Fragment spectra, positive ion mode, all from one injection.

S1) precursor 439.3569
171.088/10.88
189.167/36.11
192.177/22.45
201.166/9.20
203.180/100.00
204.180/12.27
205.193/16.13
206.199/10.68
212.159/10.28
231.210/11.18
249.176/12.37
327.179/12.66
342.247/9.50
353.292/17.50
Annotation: Ion formula C30H47O2+; adduct and structure open. Some main peaks are unassigned, so the spectrum may be mixed. Retention 7.9 min.

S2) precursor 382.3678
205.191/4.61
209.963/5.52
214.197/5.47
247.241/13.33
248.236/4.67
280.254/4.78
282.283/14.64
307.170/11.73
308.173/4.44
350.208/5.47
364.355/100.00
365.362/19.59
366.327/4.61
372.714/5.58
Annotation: Tentative composition C24H48NO2+. Retention 7.9 min.

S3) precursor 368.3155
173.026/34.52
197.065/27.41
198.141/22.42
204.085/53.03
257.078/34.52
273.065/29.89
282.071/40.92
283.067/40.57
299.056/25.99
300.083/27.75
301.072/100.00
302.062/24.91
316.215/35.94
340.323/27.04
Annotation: Ion formula C22H42NO3+; adduct and structure open. This scan alone may not settle the call. Some main peaks are unassigned, so the spectrum may be mixed. Retention 7.9 min.

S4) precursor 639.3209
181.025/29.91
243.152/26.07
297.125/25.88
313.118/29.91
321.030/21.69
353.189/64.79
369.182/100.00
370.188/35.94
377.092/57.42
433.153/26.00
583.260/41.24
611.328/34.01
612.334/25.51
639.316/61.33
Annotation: Mass differences fit CO to 611.328, C4H8 to 583.260. Retention 8.0 min.

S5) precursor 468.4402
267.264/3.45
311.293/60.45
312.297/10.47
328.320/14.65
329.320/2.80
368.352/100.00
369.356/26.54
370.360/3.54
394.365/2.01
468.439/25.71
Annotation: Tentatively CCCCCCCCCCCCCCCCCC(=O)OCCN1C(C)(C)CC(O)CC1(C)C or a related isomer (C29H57NO3, [M+H]+). Likely class: Fatty Acyls. (p = 0.61). Retention 8.0 min.
Candidates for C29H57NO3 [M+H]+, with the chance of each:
- CCCCCCCCCCCCCCCCCC(=O)OCCN1C(C)(C)CC(O)CC1(C)C, p=0.61
- not listed, p=0.39
Fragment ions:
- 311.293 C20H39O2+
- 328.320 C20H42NO2+
- 368.352 C23H46NO2+
- 468.439 precursor

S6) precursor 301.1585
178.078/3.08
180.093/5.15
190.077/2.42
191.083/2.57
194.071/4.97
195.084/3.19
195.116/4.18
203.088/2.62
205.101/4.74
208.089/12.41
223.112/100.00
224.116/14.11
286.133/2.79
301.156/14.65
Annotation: Formula candidates: C22H21O+, score 0.85. Under C22H21O+: peaks explained: 223.112 C16H15O+, 205.101 C16H13+, 195.116 C15H15+. Mass differences fit C6H6 to 223.112. Retention 8.2 min.

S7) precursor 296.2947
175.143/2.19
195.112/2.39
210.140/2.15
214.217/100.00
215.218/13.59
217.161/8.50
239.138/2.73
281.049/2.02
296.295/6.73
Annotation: C19H38NO+; most likely C19H37NO as [M+H]+. No structure assigned. This scan alone may not settle the call. (p = 0.74). Retention 8.2 min.
Fragment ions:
- 214.217 C13H28NO+ loss of C6H10
- 296.295 precursor

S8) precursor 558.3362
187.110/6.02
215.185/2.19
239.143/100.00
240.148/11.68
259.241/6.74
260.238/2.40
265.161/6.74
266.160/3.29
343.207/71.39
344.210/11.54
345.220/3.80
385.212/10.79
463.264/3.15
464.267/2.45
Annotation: Tentative composition C39H44NO2+. (p = 0.62). Retention 8.2 min.
Fragment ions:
- 239.143 C17H19O+
- 259.241 C19H31+
- 343.207 C25H27O+

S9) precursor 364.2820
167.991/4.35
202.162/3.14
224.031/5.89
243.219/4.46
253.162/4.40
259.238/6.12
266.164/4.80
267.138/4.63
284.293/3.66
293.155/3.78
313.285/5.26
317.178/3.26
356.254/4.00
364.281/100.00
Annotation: Tentative composition C20H39NNaO3+. This ion alone may not settle the call. Retention 8.2 min.

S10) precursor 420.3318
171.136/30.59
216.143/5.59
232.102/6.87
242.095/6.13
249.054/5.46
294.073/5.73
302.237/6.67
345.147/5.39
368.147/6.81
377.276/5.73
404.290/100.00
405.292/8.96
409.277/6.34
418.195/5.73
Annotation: Tentative composition C22H46NO6+. This scan alone may not settle the call. Some main peaks are unassigned, so the spectrum may be mixed. Retention 8.3 min.

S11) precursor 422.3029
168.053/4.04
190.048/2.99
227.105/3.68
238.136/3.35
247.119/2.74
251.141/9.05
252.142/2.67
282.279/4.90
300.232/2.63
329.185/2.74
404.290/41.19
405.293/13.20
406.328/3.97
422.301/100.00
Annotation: Tentative composition C21H45NO5P+. Retention 8.3 min.

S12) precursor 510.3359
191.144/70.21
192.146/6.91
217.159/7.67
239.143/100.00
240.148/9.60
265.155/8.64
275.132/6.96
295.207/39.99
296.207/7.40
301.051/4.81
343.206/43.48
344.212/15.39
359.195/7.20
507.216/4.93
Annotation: C35H44NO2+; most likely C35H40O2 as [M+NH4]+. No structure assigned. (p = 0.70). Retention 8.3 min.
Fragment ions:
- 191.144 C13H19O+
- 217.159 C15H21O+
- 239.143 C17H19O+
- 295.207 C21H27O+
- 343.206 C25H27O+

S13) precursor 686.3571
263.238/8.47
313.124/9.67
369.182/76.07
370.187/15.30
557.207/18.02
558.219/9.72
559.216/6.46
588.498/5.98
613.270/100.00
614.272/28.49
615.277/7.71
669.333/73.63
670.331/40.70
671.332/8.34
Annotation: C34H58NO9P2+; most likely C34H54O9P2 as [M+NH4]+. No structure assigned. This scan alone may not settle the call. (p = 0.74). Retention 8.3 min.
Fragment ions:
- 263.238 C18H31O+
- 369.182 C19H30O5P+
- 557.207 C26H39O9P2+
- 613.270 C30H47O9P2+ loss of C4H11N
- 669.333 C34H55O9P2+ loss of NH3

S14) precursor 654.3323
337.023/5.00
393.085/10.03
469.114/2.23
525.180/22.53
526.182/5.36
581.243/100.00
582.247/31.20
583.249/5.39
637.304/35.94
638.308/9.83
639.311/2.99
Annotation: Tentative composition C33H54NO8P2+. This spectrum alone may not be enough to confirm it. (p = 0.54). Retention 8.3 min.
Candidates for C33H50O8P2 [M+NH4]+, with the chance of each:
- CC(C)(C)c1ccc(OP2(=O)OCC3(CO2)COP(=O)(Oc2ccc(C(C)(C)C)cc2C(C)(C)C)OC3)c(C(C)(C)C)c1, p=0.25
- not listed, p=0.75
Fragment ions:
- 337.023 C11H15O8P2+
- 393.085 C15H23O8P2+
- 525.180 C25H35O8P2+
- 581.243 C29H43O8P2+ loss of C4H11N
- 637.304 C33H51O8P2+ loss of NH3

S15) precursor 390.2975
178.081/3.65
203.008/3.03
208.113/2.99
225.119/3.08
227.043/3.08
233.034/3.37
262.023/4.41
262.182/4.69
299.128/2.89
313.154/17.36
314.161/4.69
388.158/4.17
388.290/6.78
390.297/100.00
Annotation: Tentative composition C22H41NNaO3+. This ion alone may not settle the call. Retention 8.4 min.

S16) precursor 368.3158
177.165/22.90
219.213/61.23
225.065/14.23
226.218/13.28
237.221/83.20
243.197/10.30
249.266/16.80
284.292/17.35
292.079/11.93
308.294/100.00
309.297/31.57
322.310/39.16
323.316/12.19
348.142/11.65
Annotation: Ion formula C22H42NO3+; adduct and structure open. Retention 8.4 min.

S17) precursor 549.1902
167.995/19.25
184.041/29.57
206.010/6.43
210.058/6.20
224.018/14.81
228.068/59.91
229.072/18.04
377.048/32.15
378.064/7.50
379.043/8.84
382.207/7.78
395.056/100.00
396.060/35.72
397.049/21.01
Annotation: Tentative composition C27H37N2O4S3+. Retention 8.4 min.

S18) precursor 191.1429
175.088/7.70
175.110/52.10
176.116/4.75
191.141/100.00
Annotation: C13H19O+; most likely C13H18O as [M+H]+. No structure assigned. Retention 8.4 min.

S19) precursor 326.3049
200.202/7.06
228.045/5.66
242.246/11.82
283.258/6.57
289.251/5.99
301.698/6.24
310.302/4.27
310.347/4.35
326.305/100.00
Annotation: Ion formula C20H40NO2+; adduct and structure open. Retention 8.5 min.

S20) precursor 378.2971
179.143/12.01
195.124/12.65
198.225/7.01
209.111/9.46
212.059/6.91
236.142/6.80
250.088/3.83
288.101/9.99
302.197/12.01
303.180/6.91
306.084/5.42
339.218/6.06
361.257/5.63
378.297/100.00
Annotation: Tentative composition C21H41NNaO3+. This ion alone may not settle the call. Retention 8.5 min.

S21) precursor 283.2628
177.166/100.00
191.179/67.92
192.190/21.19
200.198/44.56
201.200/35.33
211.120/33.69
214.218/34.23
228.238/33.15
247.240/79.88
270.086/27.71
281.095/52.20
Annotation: Tentative composition C18H35O2+. This scan alone may not settle the call. Some main peaks are unassigned, so the spectrum may be mixed. Retention 8.6 min.

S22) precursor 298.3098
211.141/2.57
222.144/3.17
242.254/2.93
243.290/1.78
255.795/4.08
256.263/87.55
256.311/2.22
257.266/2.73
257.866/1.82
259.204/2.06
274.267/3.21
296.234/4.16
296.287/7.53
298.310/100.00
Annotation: Ion formula C19H40NO+; adduct and structure open. This scan alone may not settle the call. (p = 0.93). Retention 8.6 min.
Candidates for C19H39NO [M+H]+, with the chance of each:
- Hexadecanoic acid propylamide, CCCCCCCCCCCCCCCC(=O)NCCC, p=0.14
- Palmitoylisopropylamide, CCCCCCCCCCCCCCCC(=O)NC(C)C, p=0.05
- not listed, p=0.81
Fragment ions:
- 256.263 C16H34NO+ loss of C3H6
- 298.310 precursor

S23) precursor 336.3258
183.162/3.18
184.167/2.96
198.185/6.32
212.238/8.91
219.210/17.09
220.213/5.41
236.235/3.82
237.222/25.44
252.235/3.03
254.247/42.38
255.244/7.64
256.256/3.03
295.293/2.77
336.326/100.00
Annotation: Ion formula C22H42NO+; adduct and structure open. This scan alone may not settle the call. (p = 0.91). Retention 8.6 min.
Fragment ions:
- 198.185 C12H24NO+
- 212.238 C14H30N+
- 219.210 C16H27+
- 237.222 C16H29O+ loss of C6H13N
- 254.247 C16H32NO+ loss of C6H10
- 336.326 precursor

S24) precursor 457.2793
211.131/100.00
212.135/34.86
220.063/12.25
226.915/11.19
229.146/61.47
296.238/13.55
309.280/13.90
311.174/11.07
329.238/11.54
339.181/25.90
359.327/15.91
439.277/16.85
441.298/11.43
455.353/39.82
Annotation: Tentative composition C24H41O8+. This scan alone may not settle the call. Retention 8.7 min.

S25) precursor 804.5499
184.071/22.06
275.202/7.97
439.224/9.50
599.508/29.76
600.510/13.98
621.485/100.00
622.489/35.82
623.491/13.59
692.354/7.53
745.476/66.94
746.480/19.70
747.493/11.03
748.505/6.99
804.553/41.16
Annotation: A weak lead: PC 36:4, C44H80NO8P, [M+Na]+. (p = 0.53). Retention 8.7 min.
Fragment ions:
- 599.508 C42H65NO+•
- 745.476 C41H71NaO8P+ loss of C3H9N
- 747.493 C41H73NaO8P+ loss of C3H7N
- 804.553 precursor

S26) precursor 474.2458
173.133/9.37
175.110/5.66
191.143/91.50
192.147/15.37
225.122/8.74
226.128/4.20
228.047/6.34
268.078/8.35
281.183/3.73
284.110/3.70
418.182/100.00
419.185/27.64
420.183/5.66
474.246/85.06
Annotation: Mass differences fit C4H8 to 418.182. Retention 8.7 min.

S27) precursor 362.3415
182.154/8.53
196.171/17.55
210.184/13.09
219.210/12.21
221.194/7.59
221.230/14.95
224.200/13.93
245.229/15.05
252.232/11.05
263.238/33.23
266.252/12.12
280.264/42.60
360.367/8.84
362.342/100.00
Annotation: Ion formula C24H44NO+; adduct and structure open. This scan alone may not settle the call. Retention 8.8 min.

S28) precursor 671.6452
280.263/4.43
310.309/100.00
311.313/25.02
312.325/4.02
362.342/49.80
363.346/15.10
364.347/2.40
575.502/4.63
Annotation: Tentative composition C44H83N2O2+. This ion alone may not settle the call. (p = 0.62). Retention 8.8 min.
Fragment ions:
- 280.263 C18H34NO+
- 310.309 C20H40NO+
- 312.325 C20H42NO+
- 362.342 C24H44NO+

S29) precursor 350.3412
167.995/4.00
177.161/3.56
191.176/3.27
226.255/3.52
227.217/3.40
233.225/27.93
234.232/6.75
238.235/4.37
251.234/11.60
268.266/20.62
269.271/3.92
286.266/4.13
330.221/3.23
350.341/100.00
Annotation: Tentative composition C23H44NO+. This scan alone may not settle the call. Retention 9.0 min.

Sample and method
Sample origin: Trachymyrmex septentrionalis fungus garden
MS platform: maXis
Extract: dichloromethane/methanol
Material: fungus garden
Method: C18 reversed phase, ESI, maXis Q-TOF
Project: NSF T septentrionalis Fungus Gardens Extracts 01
